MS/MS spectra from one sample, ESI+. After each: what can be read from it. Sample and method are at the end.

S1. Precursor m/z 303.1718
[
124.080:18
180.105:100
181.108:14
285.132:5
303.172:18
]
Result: Tentative composition C17H23N2O3+. A better scan would help confirm this. Much of the strong signal is not assigned to this ion. Observed at 3.3 min.

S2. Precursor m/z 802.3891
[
229.135:7
246.125:10
246.148:13
256.145:14 (C15H18N3O+)
284.139:19
285.149:7 (C18H21O3+)
412.199:24
432.225:8
529.278:40
802.389:100 (C40H52N9O9+ (precursor))
]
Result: Ion C40H52N9O9+, likely [M+H]+ of C40H51N9O9; structure open. A better scan would help confirm this. Observed at 3.5 min.

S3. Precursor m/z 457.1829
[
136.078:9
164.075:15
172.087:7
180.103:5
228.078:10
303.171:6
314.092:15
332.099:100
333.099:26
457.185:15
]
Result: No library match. Ranked ion formulas (unconfirmed): C21H33N2O5S2+ 0.09. Observed at 2.9 min.

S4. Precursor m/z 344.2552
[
86.102:55
132.105:11
185.166:100 (C10H21N2O+)
189.073:11
213.163:94 (C16H21+)
225.074:13
231.172:29 (C11H23N2O3+)
232.177:17
239.256:11
344.253:54 (C17H34N3O4+ (precursor))
]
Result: Ion C17H34N3O4+, likely [M+H]+ of C17H33N3O4; structure open. A better scan would help confirm this. Observed at 2.7 min.
Chance of each structure for C17H33N3O4 [M+H]+: Ile-Val-Leu, CCC(C)C(N)C(=O)NC(C(=O)NC(CC(C)C)C(=O)O)C(C)C 0.06; CCC(C)C(N)C(=O)N1CCCC1C(O)NC(C(=O)O)C(C)CC 0.04; Leu-Val-Leu, CC(C)CC(N)C(=O)NC(C(=O)NC(CC(C)C)C(=O)O)C(C)C 0.03; Val-Ile-Leu, CCC(C)C(NC(=O)C(N)C(C)C)C(=O)NC(CC(C)C)C(=O)O 0.03; Leu-Val-Ile, CCC(C)C(NC(=O)C(NC(=O)C(N)CC(C)C)C(C)C)C(=O)O 0.03; not listed 0.81

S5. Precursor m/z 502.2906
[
86.097:10 (C5H12N+)
137.063:15
178.089:11
235.146:13 (C13H19N2O2+)
236.130:42 (C13H18NO3+)
253.083:9 (C11H13N2O5+)
307.203:26 (C17H27N2O3+)
322.035:11
485.269:9 (C27H37N2O6+ loss of NH3)
502.292:100 (C27H40N3O6+ (precursor))
]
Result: Tentative composition C27H40N3O6+. A better scan would help confirm this. Observed at 2.7 min.

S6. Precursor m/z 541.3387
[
171.151:9
206.119:26 (C12H16NO2+)
207.123:5
277.191:14 (C16H25N2O2+)
393.284:5 (C21H37N4O3+)
425.240:4
426.250:5
538.778:3
539.314:4
541.339:100 (C30H45N4O5+ (precursor))
]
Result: Tentative composition C30H45N4O5+. A better scan would help confirm this. Observed at 2.7 min.

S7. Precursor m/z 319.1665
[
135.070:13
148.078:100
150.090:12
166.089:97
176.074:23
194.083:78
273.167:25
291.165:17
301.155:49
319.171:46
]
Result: Ion formula C17H23N2O4+; adduct and structure open. A better scan would help confirm this. Much of the strong signal is not assigned to this ion. Observed at 3.2 min.

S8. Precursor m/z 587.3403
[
84.050:21
101.074:34
136.080:21
201.127:59 (C14H17O+)
339.170:41
357.173:69 (C10H25N6O8+)
359.220:29
452.252:36 (C21H34N5O6+)
470.262:48 (C21H36N5O7+)
587.338:100 (C26H47N6O9+ (precursor))
]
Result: Tentative composition C26H47N6O9+. A better scan would help confirm this. Observed at 2.7 min.

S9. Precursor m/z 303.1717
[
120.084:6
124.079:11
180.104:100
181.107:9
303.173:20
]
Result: Ion formula C17H23N2O3+; adduct and structure open. A better scan would help confirm this. Much of the strong signal is not assigned to this ion. Observed at 3.2 min.

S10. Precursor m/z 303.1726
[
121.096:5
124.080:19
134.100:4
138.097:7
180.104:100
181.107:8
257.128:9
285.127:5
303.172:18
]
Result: Tentative composition C17H23N2O3+. A better scan would help confirm this. Much of the strong signal is not assigned to this ion. Observed at 3.3 min.

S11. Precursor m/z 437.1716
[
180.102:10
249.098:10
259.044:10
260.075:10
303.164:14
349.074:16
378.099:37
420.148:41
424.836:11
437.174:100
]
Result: Tentative composition C24H25N2O6+. A better scan would help confirm this. Observed at 3.2 min.

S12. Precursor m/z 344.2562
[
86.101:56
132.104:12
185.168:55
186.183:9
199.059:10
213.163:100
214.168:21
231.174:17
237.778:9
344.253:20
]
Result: Tentative composition C22H34NO2+. A better scan would help confirm this. Much of the strong signal is not assigned to this ion. Observed at 2.8 min.

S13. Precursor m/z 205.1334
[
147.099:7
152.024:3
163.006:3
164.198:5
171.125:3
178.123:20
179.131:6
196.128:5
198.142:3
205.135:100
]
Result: Tentative composition C12H17N2O+. Observed at 3.0 min.

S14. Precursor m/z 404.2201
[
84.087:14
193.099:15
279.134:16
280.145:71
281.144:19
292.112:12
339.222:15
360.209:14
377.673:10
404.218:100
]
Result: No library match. Formula: undetermined. Observed at 2.9 min.

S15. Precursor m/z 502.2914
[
137.062:19
235.146:17 (C13H19N2O2+)
236.131:35
307.197:10
324.232:12 (C22H30NO+)
353.187:11
397.102:11
474.164:12
485.186:9
502.291:100 (C27H40N3O6+ (precursor))
]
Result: Tentative composition C27H40N3O6+. Observed at 2.7 min.

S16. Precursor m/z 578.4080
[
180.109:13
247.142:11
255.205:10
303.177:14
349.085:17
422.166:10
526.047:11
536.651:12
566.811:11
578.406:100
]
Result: Tentative composition C33H56NO7+. A better scan would help confirm this. Observed at 3.5 min.

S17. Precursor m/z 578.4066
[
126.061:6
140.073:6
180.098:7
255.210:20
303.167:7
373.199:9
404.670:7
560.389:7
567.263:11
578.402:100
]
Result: Tentative composition C33H56NO7+. Observed at 3.5 min.

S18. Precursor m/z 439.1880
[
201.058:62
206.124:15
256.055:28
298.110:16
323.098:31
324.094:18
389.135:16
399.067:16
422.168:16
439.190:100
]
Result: Tentative composition C24H27N2O6+. A better scan would help confirm this. Observed at 2.7 min.

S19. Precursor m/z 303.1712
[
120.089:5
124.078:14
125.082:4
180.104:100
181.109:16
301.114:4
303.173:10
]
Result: Ion formula C17H23N2O3+; adduct and structure open. A better scan would help confirm this. Much of the strong signal is not assigned to this ion. Observed at 3.2 min.

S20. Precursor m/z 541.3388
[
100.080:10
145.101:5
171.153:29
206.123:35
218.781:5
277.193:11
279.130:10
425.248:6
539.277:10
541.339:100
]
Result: Tentative composition C30H45N4O5+. A better scan would help confirm this. Observed at 2.7 min.

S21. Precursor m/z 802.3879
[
125.074:18
187.088:26 (C11H11N2O+)
229.122:13 (C15H17O2+)
246.124:11 (C13H16N3O2+)
256.145:17 (C15H18N3O+)
284.143:45
412.197:45
529.275:51
530.284:13
802.389:100 (C40H52N9O9+ (precursor))
]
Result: Ion C40H52N9O9+, likely [M+H]+ of C40H51N9O9; structure open. A better scan would help confirm this. Observed at 3.5 min.
Chance of each structure for C40H51N9O9 [M+H]+: CC(C)C(NC(=O)C(CCC(N)=O)NC(=O)C(Cc1c[nH]c2ccccc12)NC(=O)C1CCCN1C(=O)C(Cc1c[nH]c2ccccc12)NC(=O)C(N)CO)C(=O)O (in silico) 0.14; not listed 0.86

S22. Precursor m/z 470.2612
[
101.075:41
132.107:17
183.116:29 (C14H15+)
211.110:22
242.150:19 (C11H20N3O3+)
243.136:33
260.162:29
339.169:100 (C20H23N2O3+)
340.173:22
470.257:28
]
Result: Ion C26H36N3O5+, likely [M+H]+ of C26H35N3O5; structure open. A better scan would help confirm this. Observed at 2.8 min.
Chance of each structure for C26H35N3O5 [M+H]+: COc1cc(C=CC(=O)NCCCCNCCCNC(=O)CCc2ccc(O)cc2)ccc1O (in silico) 0.11; COc1cc(C=CC(=O)NCCCNCCCCNC(=O)CCc2ccc(O)cc2)ccc1O (in silico) 0.06; not listed 0.83

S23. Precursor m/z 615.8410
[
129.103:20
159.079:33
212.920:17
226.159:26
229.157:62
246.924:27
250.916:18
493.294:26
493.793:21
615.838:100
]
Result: Reads as inorganic or metal-containing ion. A better scan would help confirm this. Observed at 3.1 min.

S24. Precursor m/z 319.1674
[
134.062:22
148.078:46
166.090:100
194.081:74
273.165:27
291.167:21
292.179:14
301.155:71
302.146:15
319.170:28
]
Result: Ion formula C17H23N2O4+; adduct and structure open. A better scan would help confirm this. Much of the strong signal is not assigned to this ion. Observed at 3.3 min.

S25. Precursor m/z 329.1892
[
138.099:7
144.081:8 (C10H10N+)
204.105:100 (C9H18NO2S+)
205.110:11
206.122:12 (C9H20NO2S+)
240.928:7
241.200:9 (C15H29S+ loss of CN2O3)
274.126:8
327.181:7
329.189:18 (C16H29N2O3S+ (precursor))
]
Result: Tentative composition C16H29N2O3S+. Observed at 3.6 min.

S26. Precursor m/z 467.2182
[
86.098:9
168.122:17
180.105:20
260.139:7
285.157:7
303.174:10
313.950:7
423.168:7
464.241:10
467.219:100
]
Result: Tentative composition C24H32N2NaO6+. Another ion of the same compound would help confirm this. Observed at 3.1 min.

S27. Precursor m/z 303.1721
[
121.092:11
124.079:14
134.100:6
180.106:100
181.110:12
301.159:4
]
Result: Ion formula C17H23N2O3+; adduct and structure open. A better scan would help confirm this. Much of the strong signal is not assigned to this ion. Observed at 3.2 min.

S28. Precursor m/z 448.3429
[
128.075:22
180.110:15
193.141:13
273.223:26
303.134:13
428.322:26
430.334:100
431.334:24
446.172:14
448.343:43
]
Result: Ion formula C27H46NO4+; adduct and structure open. Observed at 3.5 min.

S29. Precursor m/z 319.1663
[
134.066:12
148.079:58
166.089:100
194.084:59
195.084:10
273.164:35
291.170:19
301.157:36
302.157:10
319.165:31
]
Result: Ion formula C17H23N2O4+; adduct and structure open. A better scan would help confirm this. Much of the strong signal is not assigned to this ion. Observed at 3.2 min.

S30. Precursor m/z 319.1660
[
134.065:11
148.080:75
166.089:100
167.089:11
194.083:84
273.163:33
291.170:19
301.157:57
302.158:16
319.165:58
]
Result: Ion formula C17H23N2O4+; adduct and structure open. A better scan would help confirm this. Observed at 3.3 min.

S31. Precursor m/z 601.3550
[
101.077:35
156.106:22
183.116:24 (C14H15+)
201.128:58 (C14H17O+)
229.119:21
357.178:28 (C15H25N4O6+)
373.246:29
470.262:33
583.341:18 (C27H47N6O8+ loss of H2O)
601.356:100 (C27H49N6O9+ (precursor))
]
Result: Tentative composition C27H49N6O9+. Observed at 3.0 min.
Chance of each structure for C27H48N6O9 [M+H]+: CCC(C)C(NC(=O)C(CC(C)C)NC(=O)C(CCC(N)=O)NC(=O)C(N)CCCCNC(=O)CCC(=O)O)C(=O)O (in silico) 0.08; CCC(C)C(NC(=O)C(N)CC(=O)O)C(=O)NC(CCC(N)=O)C(=O)NC(CC(C)C)C(=O)NC(CC(C)C)C(=O)O (in silico) 0.03; not listed 0.89

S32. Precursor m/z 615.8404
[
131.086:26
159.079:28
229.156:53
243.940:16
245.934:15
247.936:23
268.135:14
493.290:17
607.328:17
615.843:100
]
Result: Reads as inorganic or metal-containing ion. A better scan would help confirm this. Observed at 3.0 min.

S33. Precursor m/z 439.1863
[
201.058:43
201.124:10 (C9H17N2O3+)
202.063:20
291.067:10 (C18H11O4+)
314.379:7
315.135:8 (C17H19N2O4+)
323.102:8 (C18H15N2O4+)
422.172:9
424.160:7
439.183:100 (C24H27N2O6+ (precursor))
]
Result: Tentative composition C24H27N2O6+. A better scan would help confirm this. Observed at 2.7 min.

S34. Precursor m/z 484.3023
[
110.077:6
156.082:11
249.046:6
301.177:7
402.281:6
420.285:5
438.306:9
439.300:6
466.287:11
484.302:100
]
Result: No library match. Formula: undetermined. Precursor loses CH2O2 + H2O to 420.285. By mass alone: 156.082 C11H10N+. Observed at 3.3 min.

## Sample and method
Organism: Homo sapiens
MS platform: impact
This injection: extract: ethanol-water (9:1); time: day 18; clinical group: healthy; method: C18 reverse phase, ESI positive, Maxis Impact HD; material: feces
Dataset: Malawi Legume Study
Tags: Stool, metabolomics
